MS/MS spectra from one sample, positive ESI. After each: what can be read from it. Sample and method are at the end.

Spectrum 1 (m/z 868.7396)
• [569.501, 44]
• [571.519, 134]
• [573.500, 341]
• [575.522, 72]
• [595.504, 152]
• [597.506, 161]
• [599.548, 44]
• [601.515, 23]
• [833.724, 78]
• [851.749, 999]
Ion formula probably C55H98NO6+. Much of the strong signal is not assigned to this ion. Retention 26.5 min.

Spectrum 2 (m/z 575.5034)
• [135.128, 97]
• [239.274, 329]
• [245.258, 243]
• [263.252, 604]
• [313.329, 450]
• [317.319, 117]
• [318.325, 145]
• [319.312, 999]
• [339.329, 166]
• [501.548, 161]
The ion is C37H67O4+. This scan alone may not settle the call. Retention 27.4 min.

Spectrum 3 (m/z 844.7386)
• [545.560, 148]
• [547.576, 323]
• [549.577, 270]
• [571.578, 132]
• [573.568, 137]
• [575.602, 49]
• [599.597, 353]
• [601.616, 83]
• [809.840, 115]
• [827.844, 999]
The ion is C53H98NO6+. This scan alone may not settle the call. Retention 26.9 min.

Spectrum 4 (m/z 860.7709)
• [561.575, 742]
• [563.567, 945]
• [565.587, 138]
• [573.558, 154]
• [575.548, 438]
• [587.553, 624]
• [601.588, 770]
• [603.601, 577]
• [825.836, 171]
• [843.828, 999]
Ion formula probably C54H102NO6+. Retention 27.6 min.

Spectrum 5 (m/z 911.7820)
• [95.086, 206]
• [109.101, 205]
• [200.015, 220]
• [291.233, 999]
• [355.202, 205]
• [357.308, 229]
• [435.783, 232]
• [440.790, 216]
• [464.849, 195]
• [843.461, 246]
Ion formula probably C57H103N2O6+. Another ion of the same compound would help confirm this. Retention 26.9 min.

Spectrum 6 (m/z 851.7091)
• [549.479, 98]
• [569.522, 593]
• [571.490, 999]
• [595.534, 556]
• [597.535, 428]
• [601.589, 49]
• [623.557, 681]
The ion is C53H96NaO6+. This scan alone may not settle the call. Retention 27.2 min.

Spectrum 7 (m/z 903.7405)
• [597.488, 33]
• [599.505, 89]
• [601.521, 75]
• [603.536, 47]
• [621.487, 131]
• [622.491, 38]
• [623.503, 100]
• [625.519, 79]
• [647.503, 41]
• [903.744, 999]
Likely formula C57H100O6 ([M+Na]+, ion C57H100NaO6+). Class: Glycerolipids. Retention 27.5 min.
Peaks: 599.505: C39H67O4+; 601.521: C39H69O4+; 603.536: C39H71O4+; 647.503: C41H68NaO4+; 903.744: precursor

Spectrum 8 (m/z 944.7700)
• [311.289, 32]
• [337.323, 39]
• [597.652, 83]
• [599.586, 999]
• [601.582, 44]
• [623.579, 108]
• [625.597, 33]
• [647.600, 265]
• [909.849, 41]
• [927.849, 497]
Ion formula probably C61H102NO6+. Retention 26.5 min.
Peaks: 623.579: C43H75O2+; 647.600: C42H79O4+

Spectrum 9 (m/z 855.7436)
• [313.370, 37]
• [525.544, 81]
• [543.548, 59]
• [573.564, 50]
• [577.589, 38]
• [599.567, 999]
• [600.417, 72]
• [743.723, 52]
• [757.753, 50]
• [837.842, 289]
Ion formula probably C55H99O6+. Much of the strong signal is not assigned to this ion. Retention 27.4 min.

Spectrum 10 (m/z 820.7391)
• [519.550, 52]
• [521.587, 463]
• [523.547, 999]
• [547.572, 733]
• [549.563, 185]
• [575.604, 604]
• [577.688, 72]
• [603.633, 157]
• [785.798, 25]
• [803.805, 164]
The ion is C51H98NO6+. This scan alone may not settle the call. Retention 27.3 min.

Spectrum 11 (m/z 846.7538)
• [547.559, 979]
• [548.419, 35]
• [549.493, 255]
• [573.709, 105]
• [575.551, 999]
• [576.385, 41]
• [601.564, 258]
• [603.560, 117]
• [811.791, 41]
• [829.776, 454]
The ion is C53H100NO6+. This scan alone may not settle the call. Retention 27.2 min.

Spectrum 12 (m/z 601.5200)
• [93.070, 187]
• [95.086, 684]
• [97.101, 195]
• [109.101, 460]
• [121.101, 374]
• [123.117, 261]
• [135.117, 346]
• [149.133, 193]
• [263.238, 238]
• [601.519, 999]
Ion formula probably C39H69O4+. Retention 27.3 min.
Peaks: 93.070: C7H9+; 95.086: C7H11+; 97.101: C7H13+; 109.101: C8H13+; 121.101: C9H13+; 123.117: C9H15+; 135.117: C10H15+; 149.133: C11H17+; 263.238: C18H31O+; 601.519: precursor

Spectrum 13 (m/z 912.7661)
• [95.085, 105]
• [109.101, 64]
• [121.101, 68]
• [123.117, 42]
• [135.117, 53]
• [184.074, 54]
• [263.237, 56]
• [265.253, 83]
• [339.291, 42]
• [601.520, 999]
Ion formula probably C57H102NO7+. Retention 26.4 min.
Peaks: 95.085: C7H11+; 109.101: C8H13+; 121.101: C9H13+; 123.117: C9H15+; 135.117: C10H15+; 263.237: C18H31O+; 265.253: C18H33O+; 339.291: C21H39O3+; 601.520: C39H69O4+

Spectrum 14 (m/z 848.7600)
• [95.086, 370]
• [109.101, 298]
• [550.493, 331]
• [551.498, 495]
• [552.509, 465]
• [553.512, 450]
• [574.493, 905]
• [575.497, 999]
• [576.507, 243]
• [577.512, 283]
The ion is C53H100NO6+. The selected precursor is its M+2 isotope peak. Retention 27.4 min.

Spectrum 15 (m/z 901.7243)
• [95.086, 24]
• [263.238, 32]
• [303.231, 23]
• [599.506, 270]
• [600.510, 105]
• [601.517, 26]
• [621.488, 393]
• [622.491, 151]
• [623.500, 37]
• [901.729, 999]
Ion formula probably C57H98NaO6+. Retention 26.9 min.
Peaks: 95.086: C7H11+; 263.238: C18H31O+; 303.231: C18H32NaO2+; 599.506: C39H67O4+; 601.517: C37H70NaO4+; 623.500: C39H68NaO4+; 901.729: precursor

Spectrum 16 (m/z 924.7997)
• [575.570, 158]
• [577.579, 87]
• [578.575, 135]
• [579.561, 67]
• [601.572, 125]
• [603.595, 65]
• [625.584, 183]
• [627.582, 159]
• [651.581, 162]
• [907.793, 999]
The ion is C59H106NO6+. This scan alone may not settle the call. Retention 27.5 min.

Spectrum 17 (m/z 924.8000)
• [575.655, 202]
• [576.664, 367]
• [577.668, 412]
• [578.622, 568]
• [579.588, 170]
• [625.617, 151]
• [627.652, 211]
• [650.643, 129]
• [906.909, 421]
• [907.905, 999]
Ion formula probably C59H106NO6+. Retention 27.4 min.

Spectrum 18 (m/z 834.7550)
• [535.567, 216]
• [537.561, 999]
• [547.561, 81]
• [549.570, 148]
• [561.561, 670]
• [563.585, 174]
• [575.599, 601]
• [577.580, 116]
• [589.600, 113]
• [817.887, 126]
Ion formula probably C52H100NO6+. Retention 27.5 min.
Peaks: 537.561: C36H73O2+; 561.561: C38H73O2+

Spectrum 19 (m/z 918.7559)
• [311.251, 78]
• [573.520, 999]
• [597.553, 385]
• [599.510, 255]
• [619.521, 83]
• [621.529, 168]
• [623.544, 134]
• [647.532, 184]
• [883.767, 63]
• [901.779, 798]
Ion formula probably C59H100NO6+. Retention 26.5 min.

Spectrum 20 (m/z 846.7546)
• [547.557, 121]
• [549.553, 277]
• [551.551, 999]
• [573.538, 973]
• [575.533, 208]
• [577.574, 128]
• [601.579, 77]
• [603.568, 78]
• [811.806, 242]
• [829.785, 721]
The ion is C53H100NO6+. This scan alone may not settle the call. Retention 27.5 min.

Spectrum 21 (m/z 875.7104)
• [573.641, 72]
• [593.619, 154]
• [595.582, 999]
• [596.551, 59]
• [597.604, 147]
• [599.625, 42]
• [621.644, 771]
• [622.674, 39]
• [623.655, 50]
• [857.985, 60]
The ion is C55H96NaO6+. This scan alone may not settle the call. Retention 26.8 min.

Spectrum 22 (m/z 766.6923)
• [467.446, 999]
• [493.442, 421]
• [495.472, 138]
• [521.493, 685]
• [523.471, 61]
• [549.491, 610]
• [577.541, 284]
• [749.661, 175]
Ion formula probably C47H92NO6+. Retention 26.6 min.
Peaks: 467.446: C30H59O3+; 521.493: C34H65O3+; 523.471: C33H63O4+; 549.491: C35H65O4+

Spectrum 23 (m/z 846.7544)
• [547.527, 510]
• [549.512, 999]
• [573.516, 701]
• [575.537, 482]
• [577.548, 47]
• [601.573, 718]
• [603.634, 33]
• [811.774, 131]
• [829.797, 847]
The ion is C53H100NO6+. This scan alone may not settle the call. Retention 27.3 min.

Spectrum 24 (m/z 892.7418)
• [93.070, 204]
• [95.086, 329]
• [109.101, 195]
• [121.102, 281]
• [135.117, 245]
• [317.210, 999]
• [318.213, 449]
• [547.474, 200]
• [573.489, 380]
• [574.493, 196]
The ion is C57H98NO6+. Class: Glycerolipids. Retention 26.3 min.
Peaks: 93.070: C7H9+; 95.086: C7H11+; 109.101: C8H13+; 121.102: C9H13+; 135.117: C10H15+; 547.474: C35H63O4+; 573.489: C37H65O4+

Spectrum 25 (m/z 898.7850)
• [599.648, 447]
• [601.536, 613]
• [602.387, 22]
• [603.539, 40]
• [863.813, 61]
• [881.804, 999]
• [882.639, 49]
Ion formula probably C57H104NO6+. This scan alone may not settle the call. Retention 27.3 min.

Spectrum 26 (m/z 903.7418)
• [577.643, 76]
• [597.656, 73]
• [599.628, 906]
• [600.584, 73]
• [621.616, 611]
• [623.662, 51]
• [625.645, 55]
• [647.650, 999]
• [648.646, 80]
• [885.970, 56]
The ion is C57H100NaO6+. This scan alone may not settle the call. Retention 27.6 min.

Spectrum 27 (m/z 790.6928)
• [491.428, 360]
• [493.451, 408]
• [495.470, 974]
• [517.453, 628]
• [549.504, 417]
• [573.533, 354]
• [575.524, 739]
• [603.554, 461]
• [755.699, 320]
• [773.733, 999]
Ion formula probably C49H92NO6+. Retention 26.4 min.

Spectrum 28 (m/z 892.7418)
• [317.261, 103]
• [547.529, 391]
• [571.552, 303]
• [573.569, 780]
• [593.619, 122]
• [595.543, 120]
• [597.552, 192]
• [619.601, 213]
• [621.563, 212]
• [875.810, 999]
The ion is C57H98NO6+. This scan alone may not settle the call. Retention 26.3 min.

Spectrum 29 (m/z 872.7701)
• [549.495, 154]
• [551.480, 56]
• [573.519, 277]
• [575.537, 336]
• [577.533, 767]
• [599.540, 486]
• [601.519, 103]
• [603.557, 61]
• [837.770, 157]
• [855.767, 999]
Ion formula probably C55H102NO6+. Retention 27.5 min.

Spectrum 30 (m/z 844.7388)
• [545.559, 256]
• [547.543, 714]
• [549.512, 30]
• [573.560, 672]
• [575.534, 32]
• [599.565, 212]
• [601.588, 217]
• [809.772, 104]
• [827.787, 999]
Ion formula probably C53H98NO6+. Retention 26.7 min.

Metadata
Acquired on: LTQ Velos ETD
Sample: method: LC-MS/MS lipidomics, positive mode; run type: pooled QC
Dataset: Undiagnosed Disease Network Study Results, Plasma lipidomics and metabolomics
